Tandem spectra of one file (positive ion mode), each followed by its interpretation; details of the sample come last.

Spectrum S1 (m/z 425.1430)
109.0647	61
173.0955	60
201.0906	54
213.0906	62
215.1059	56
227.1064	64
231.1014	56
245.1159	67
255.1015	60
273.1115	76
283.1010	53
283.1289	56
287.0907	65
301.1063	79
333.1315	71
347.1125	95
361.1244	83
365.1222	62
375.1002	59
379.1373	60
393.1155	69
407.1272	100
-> Likely formula C20H24O10 ([M+H]+, ion C20H25O10+). Confidence 0.83. tR 5.7 min.
Peak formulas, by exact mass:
  379.1373 C19H23O8+ (loss of CH2O2)
  365.1222 C18H21O8+ (loss of C2H4O2)
  347.1125 C18H19O7+ (loss of C2H6O3)
  333.1315 C18H21O6+ (loss of C2H4O4)
  301.1063 C17H17O5+
  287.0907 C16H15O5+
  283.1010 C10H19O9+
  273.1115 C16H17O4+
  255.1015 C16H15O3+
  245.1159 C15H17O3+
  231.1014 C14H15O3+
  227.1064 C15H15O2+
  215.1059 C14H15O2+
  213.0906 C14H13O2+
  201.0906 C13H13O2+
  173.0955 C12H13O+
  109.0647 C7H9O+

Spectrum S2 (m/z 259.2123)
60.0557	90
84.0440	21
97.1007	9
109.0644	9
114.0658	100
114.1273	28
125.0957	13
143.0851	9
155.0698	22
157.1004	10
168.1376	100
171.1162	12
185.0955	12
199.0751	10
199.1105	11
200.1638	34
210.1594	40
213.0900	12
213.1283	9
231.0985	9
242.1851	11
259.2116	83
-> Likely formula C12H26N4O2 ([M+H]+, ion C12H27N4O2+). Class: Carboxylic acids and derivatives. Confidence 0.76. tR 5.7 min.
Peak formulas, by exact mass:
  259.2116 C12H27N4O2+ (precursor)
  242.1851 C12H24N3O2+ (loss of NH3)
  210.1594 C11H20N3O+ (loss of CH7NO)
  200.1638 C11H22NO2+ (loss of CH5N3)
  168.1376 C10H18NO+ (loss of C2H9N3O)
  125.0957 C8H13O+
  114.1273 C7H16N+
  114.0658 C4H8N3O+
  109.0644 C7H9O+
  97.1007 C7H13+
  84.0440 C4H6NO+

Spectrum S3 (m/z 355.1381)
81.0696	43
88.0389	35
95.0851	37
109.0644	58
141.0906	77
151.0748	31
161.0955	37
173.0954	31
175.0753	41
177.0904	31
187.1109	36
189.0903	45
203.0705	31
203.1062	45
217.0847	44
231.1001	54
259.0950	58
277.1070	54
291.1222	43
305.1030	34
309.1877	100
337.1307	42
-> Likely formula C17H22O8 ([M+H]+, ion C17H23O8+). Confidence 0.93. tR 5.8 min.
Ranked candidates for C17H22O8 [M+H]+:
  COC(=O)C1C2(C)C(=O)OC(O)C2(C)C2(O)CCC3(C)OC(=O)CC132 6%
  COC1C(=O)OC2OC(=O)C34CC(=O)OC3CC(OC)(C(C)(C)C)C214 4%
  other 90%
Peak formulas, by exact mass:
  291.1222 C16H19O5+ (loss of CH2O2 + H2O)
  277.1070 C15H17O5+ (loss of C2H6O3)
  259.0950 C15H15O4+ (loss of C2H8O4)
  231.1001 C14H15O3+
  217.0847 C13H13O3+
  203.1062 C13H15O2+
  203.0705 C12H11O3+
  189.0903 C12H13O2+
  187.1109 C13H15O+
  177.0904 C11H13O2+
  175.0753 C11H11O2+
  173.0954 C12H13O+
  161.0955 C11H13O+
  151.0748 C9H11O2+
  141.0906 C8H13O2+
  109.0644 C7H9O+
  95.0851 C7H11+
  81.0696 C6H9+

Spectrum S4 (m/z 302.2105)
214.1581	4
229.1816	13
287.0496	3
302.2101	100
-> Tentative composition C19H28NO2+. Confidence 0.62. tR 5.8 min.
Peak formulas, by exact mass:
  302.2101 C19H28NO2+ (precursor)
  229.1816 C16H23N+•
  214.1581 C15H20N+ (loss of C4H8O2)

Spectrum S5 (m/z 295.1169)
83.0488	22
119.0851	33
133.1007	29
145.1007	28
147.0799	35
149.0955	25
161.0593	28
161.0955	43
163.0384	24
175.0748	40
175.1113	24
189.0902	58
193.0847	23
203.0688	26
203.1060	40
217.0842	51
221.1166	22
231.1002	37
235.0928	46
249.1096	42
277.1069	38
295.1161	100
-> Likely formula C15H18O6 ([M+H]+, ion C15H19O6+). Confidence 0.85. tR 5.7 min.
Peak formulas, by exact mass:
  295.1161 C15H19O6+ (precursor)
  277.1069 C15H17O5+ (loss of H2O)
  231.1002 C14H15O3+ (loss of CH2O2 + H2O)
  221.1166 C13H17O3+ (loss of C2H2O3)
  203.1060 C13H15O2+ (loss of C2H4O4)
  203.0688 C12H11O3+ (loss of C3H8O3)
  193.0847 C11H13O3+
  189.0902 C12H13O2+
  175.1113 C12H15O+
  175.0748 C11H11O2+
  163.0384 C9H7O3+
  161.0955 C11H13O+
  161.0593 C10H9O2+
  149.0955 C10H13O+
  147.0799 C10H11O+
  145.1007 C11H13+
  133.1007 C10H13+
  119.0851 C9H11+
  83.0488 C5H7O+

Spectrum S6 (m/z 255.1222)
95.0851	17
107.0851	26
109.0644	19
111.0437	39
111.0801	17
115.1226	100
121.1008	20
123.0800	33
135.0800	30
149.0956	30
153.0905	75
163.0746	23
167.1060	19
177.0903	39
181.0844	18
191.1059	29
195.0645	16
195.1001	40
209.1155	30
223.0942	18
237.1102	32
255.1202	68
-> Losses from the precursor: CH2O2 to 209.1155, C2H4O2 to 195.1001, CH2O2 + H2O to 191.1059, C5H8O4 to 123.0800. Fragments with one fitting formula: 149.0956 C10H13O+, 135.0800 C9H11O+, 123.0800 C8H11O+, 121.1008 C9H13+, 115.1226 C6H15N2+, 111.0801 C7H11O+, 111.0437 C6H7O2+, 109.0644 C7H9O+, 107.0851 C8H11+, 95.0851 C7H11+. tR 5.7 min.

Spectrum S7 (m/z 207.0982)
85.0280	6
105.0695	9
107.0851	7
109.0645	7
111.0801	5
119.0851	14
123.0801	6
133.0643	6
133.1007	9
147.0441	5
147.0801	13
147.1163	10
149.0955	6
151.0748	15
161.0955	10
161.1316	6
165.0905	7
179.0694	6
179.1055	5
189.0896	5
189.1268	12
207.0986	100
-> Likely formula C10H16O3 ([M+Na]+, ion C10H16NaO3+). A better scan would help confirm this. Confidence 0.74. tR 5.8 min.
Peak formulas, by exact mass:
  207.0986 C10H16NaO3+ (precursor)
  165.0905 C10H13O2+ (loss of H3NaO)
  151.0748 C9H11O2+ (loss of CH5NaO)
  149.0955 C10H13O+ (loss of H3NaO2)
  147.0801 C10H11O+ (loss of H5NaO2)
  133.1007 C10H13+ (loss of H3NaO3)
  133.0643 C9H9O+ (loss of CH7NaO2)
  123.0801 C8H11O+ (loss of C2H5NaO2)
  119.0851 C9H11+ (loss of CH5NaO3)
  111.0801 C7H11O+ (loss of C3H5NaO2)
  109.0645 C7H9O+ (loss of C3H7NaO2)
  107.0851 C8H11+
  105.0695 C8H9+
  85.0280 C4H5O2+

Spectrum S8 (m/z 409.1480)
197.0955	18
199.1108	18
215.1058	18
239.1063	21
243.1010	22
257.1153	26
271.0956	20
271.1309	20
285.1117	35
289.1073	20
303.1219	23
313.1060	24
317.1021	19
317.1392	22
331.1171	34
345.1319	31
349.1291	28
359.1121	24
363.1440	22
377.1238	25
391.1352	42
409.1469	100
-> Likely formula C20H24O9 ([M+H]+, ion C20H25O9+). Confidence 0.89. tR 5.8 min.
Peak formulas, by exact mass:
  409.1469 C20H25O9+ (precursor)
  363.1440 C19H23O7+ (loss of CH2O2)
  359.1121 C19H19O7+ (loss of CH6O2)
  345.1319 C19H21O6+ (loss of CH2O2 + H2O)
  331.1171 C18H19O6+ (loss of C2H6O3)
  317.1021 C17H17O6+ (loss of C3H8O3)
  313.1060 C18H17O5+ (loss of C2H8O4)
  303.1219 C17H19O5+
  289.1073 C16H17O5+
  285.1117 C17H17O4+
  271.0956 C16H15O4+
  243.1010 C15H15O3+
  239.1063 C16H15O2+
  215.1058 C14H15O2+
  199.1108 C14H15O+
  197.0955 C14H13O+

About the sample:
Source given for the study: environmental samples
Preparation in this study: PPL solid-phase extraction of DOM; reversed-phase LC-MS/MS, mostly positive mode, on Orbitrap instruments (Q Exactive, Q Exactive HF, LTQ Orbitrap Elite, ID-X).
Method: laboratory 16
Material: algae extract 15% in marine DOM
Extract: PPL solid-phase extraction
Study: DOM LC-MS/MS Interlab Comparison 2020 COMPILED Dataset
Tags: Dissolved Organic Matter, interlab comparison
